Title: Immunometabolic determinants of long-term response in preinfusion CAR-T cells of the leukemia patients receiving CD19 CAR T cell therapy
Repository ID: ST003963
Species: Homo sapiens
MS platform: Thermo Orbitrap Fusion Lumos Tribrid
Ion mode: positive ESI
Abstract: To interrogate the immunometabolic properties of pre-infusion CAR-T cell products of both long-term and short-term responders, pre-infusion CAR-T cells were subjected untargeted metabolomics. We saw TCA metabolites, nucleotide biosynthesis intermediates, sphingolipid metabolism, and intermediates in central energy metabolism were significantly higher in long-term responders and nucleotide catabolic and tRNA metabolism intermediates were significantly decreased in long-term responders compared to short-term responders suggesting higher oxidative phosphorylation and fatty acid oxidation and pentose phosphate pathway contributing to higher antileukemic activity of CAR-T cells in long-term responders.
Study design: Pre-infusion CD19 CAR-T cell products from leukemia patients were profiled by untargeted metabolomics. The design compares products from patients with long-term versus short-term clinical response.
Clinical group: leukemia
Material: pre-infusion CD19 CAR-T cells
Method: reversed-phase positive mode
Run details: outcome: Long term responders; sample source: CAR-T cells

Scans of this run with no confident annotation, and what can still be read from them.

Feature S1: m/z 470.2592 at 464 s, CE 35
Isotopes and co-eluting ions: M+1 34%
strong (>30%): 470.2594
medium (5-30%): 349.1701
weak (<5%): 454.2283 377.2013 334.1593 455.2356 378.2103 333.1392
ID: [M]+ of C33H32N3; a weak lead is victoria blue B, CN(C)c1ccc(C(=C2C=CC(=[N+](C)C)C=C2)c2ccc(Nc3ccccc3)c3ccccc23)cc1 or something close to it.
Chance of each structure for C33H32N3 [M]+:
victoria blue B, CN(C)c1ccc(C(=C2C=CC(=[N+](C)C)C=C2)c2ccc(Nc3ccccc3)c3ccccc23)cc1 (0.34)
other (0.66)
Fragment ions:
333.1392 C24H17N2+
334.1593 C25H20N+
349.1701 C25H21N2+
377.2013 C27H25N2+ loss of C6H7N
454.2283 C32H28N3+ loss of CH4
470.2594 C33H32N3+ (precursor)

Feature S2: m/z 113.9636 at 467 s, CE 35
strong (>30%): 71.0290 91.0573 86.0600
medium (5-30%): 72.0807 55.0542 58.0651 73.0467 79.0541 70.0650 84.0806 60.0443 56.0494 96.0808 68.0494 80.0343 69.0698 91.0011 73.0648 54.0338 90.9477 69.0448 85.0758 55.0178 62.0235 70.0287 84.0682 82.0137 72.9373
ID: No confident match or formula.

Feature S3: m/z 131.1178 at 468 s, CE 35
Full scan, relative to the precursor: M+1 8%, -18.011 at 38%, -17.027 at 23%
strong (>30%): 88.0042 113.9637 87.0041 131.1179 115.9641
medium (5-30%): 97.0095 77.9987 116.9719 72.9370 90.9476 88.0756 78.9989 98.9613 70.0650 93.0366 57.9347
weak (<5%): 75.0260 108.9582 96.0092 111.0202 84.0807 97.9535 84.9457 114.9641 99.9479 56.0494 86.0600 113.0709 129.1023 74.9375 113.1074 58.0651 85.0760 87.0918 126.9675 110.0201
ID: Tentative composition C6H15N2O+. Much of the strong signal is not assigned to this ion.

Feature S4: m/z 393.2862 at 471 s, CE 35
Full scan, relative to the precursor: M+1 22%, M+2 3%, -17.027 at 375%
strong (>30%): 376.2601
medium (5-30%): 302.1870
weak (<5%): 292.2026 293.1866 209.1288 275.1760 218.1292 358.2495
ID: [M+NH4]+ of C21H33N3O3; best candidate, uncertain: CC(C)(C)C(=O)Nc1cc(NC(=O)C(C)(C)C)cc(NC(=O)C(C)(C)C)c1.
Chance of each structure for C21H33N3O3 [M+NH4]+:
CC(C)(C)C(=O)Nc1cc(NC(=O)C(C)(C)C)cc(NC(=O)C(C)(C)C)c1 (0.66)
N-[3,5-bis(2-methylbutanoylamino)phenyl]-2-methylbutanamide, CCC(C)C(=O)Nc1cc(NC(=O)C(C)CC)cc(NC(=O)C(C)CC)c1 (0.05)
other (0.29)
Fragment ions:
292.2026 C16H26N3O2+
293.1866 C16H25N2O3+
376.2601 C21H34N3O3+ loss of NH3

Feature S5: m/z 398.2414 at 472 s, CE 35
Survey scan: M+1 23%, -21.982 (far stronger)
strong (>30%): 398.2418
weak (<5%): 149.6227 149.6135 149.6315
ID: Tentative composition C21H33N3NaO3+. This ion alone may not settle the call.

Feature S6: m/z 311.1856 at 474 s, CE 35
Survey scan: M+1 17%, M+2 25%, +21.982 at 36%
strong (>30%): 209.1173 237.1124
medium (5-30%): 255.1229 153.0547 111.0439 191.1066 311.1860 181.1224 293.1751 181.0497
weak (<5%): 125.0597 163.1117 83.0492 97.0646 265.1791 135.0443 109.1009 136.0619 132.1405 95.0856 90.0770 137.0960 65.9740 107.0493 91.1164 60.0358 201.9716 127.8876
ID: Likely formula C17H26O5 ([M+H]+, ion C17H27O5+).
Fragment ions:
111.0439 C6H7O2+
125.0597 C7H9O2+
153.0547 C8H9O3+
163.1117 C11H15O+
181.0497 C9H9O4+
181.1224 C11H17O2+
191.1066 C12H15O2+
209.1173 C12H17O3+
237.1124 C13H17O4+ loss of C4H10O
255.1229 C13H19O5+ loss of C4H8
293.1751 C17H25O4+ loss of H2O
311.1860 C17H27O5+ (precursor)

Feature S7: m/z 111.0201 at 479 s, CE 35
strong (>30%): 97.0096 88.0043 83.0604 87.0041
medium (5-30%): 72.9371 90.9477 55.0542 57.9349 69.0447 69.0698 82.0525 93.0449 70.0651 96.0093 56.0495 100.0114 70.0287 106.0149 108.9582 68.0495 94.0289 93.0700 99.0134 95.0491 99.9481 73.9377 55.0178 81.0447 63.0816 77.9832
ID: By mass alone: 55.0178 C3H3O+.

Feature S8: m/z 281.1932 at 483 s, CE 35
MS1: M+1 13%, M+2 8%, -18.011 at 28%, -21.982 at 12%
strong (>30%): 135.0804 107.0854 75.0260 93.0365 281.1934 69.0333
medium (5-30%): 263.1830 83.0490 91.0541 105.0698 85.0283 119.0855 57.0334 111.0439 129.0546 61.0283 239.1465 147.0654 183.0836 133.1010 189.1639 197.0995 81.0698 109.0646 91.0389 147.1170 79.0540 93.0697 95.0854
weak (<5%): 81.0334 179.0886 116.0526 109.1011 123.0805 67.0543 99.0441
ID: Mass differences fit H2O to 263.1830. By mass alone: 147.1170 C11H15+, 135.0804 C9H11O+, 133.1010 C10H13+, 119.0855 C9H11+, 109.0646 C7H9O+, 107.0854 C8H11+, 105.0698 C8H9+, 95.0854 C7H11+, 93.0697 C7H9+, 91.0541 C7H7+, 83.0490 C5H7O+, 81.0698 C6H9+, 79.0540 C6H7+, 69.0333 C4H5O+, 61.0283 C2H5O2+, 57.0334 C3H5O+. Ranked ion formulas (unconfirmed): C17H29OS+ (score 0.45, explains 82%).

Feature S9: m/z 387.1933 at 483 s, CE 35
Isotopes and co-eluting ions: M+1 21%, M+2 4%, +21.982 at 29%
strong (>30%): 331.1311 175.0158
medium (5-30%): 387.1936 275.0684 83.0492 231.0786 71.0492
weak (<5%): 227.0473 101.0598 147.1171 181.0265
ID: Mass differences fit C4H8 to 331.1311. Ranked ion formulas (unconfirmed): C19H32O6P+ (score 0.84, explains 100%). If right, neutral C19H31O6P, [M+H]+. Under C19H32O6P+: fragments: 331.1311 C15H24O6P+, 275.0684 C11H16O6P+, 231.0786 C10H16O4P+, 227.0473 C10H12O4P+, 175.0158 C6H8O4P+, 83.0492 C5H7O+, 71.0492 C4H7O+.

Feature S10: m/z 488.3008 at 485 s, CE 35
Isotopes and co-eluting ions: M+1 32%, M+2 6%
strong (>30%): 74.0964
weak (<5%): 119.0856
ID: Tentative composition C28H42NO6+. This scan alone may not settle the call.
Fragment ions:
74.0964 C4H12N+

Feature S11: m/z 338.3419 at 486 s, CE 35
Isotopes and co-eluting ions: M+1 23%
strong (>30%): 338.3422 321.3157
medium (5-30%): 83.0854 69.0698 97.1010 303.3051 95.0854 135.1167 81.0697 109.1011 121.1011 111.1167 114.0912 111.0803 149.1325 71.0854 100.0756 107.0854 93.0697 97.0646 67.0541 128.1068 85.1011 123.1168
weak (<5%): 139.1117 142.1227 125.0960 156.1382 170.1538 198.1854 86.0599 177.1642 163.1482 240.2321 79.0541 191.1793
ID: Likely formula C22H43NO ([M+H]+, ion C22H44NO+). Class: Fatty Acyls.
Fragment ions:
67.0541 C5H7+
69.0698 C5H9+
71.0854 C5H11+
79.0541 C6H7+
81.0697 C6H9+
83.0854 C6H11+
85.1011 C6H13+
86.0599 C4H8NO+
93.0697 C7H9+
95.0854 C7H11+
97.0646 C6H9O+
97.1010 C7H13+
100.0756 C5H10NO+
107.0854 C8H11+
109.1011 C8H13+
111.0803 C7H11O+
111.1167 C8H15+
114.0912 C6H12NO+
121.1011 C9H13+
123.1168 C9H15+
125.0960 C8H13O+
128.1068 C7H14NO+
135.1167 C10H15+
139.1117 C9H15O+
142.1227 C8H16NO+
149.1325 C11H17+
156.1382 C9H18NO+
163.1482 C12H19+
170.1538 C10H20NO+
177.1642 C13H21+
198.1854 C12H24NO+
240.2321 C15H30NO+ loss of C7H14
303.3051 C22H39+ loss of H2O + NH3
321.3157 C22H41O+ loss of NH3
338.3422 C22H44NO+ (precursor)

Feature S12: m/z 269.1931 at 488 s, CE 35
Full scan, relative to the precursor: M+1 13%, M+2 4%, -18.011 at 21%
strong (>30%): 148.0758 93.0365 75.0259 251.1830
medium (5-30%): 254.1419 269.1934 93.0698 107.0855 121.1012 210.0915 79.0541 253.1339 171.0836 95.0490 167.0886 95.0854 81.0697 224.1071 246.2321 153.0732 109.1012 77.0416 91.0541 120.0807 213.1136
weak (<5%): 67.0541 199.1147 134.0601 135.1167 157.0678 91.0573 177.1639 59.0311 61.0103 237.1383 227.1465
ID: Mass differences fit H2O to 251.1830. By mass alone: 121.1012 C9H13+, 109.1012 C8H13+, 107.0855 C8H11+, 95.0854 C7H11+, 95.0490 C6H7O+, 93.0698 C7H9+, 81.0697 C6H9+, 79.0541 C6H7+.

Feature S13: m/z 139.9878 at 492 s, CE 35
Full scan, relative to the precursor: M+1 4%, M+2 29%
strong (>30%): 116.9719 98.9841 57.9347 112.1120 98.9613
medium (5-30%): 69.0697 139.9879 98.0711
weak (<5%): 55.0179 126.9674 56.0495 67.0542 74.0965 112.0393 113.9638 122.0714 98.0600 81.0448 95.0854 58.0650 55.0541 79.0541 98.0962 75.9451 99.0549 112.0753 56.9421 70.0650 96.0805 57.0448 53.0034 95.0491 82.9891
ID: Likely inorganic or metal-containing ion. This scan alone may not settle the call.

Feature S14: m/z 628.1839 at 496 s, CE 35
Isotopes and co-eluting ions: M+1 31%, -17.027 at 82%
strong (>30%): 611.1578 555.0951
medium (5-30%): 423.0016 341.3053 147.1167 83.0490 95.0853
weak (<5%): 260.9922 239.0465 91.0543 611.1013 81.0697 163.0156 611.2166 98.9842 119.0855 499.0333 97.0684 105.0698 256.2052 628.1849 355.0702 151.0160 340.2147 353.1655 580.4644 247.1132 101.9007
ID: Mass differences fit NH3 to 611.1578. By mass alone: 147.1167 C11H15+, 95.0853 C7H11+, 83.0490 C5H7O+.

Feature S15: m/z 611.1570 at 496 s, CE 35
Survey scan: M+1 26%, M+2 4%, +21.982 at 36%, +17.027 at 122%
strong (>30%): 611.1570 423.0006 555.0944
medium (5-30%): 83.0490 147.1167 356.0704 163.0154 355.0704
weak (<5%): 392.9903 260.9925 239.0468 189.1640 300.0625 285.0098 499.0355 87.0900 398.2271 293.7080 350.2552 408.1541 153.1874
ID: Mass differences fit C4H8 to 555.0944. By mass alone: 147.1167 C11H15+, 83.0490 C5H7O+.

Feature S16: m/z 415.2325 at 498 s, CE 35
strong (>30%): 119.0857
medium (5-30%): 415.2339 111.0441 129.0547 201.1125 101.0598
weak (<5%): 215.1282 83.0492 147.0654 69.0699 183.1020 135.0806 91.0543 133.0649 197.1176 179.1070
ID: Likely formula C21H34O8 ([M+H]+, ion C21H35O8+). This ion alone may not settle the call. The spectrum may be mixed.
Fragment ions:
101.0598 C5H9O2+
111.0441 C6H7O2+
119.0857 C9H11+
129.0547 C6H9O3+
201.1125 C10H17O4+
215.1282 C11H19O4+
415.2339 C21H35O8+ (precursor)
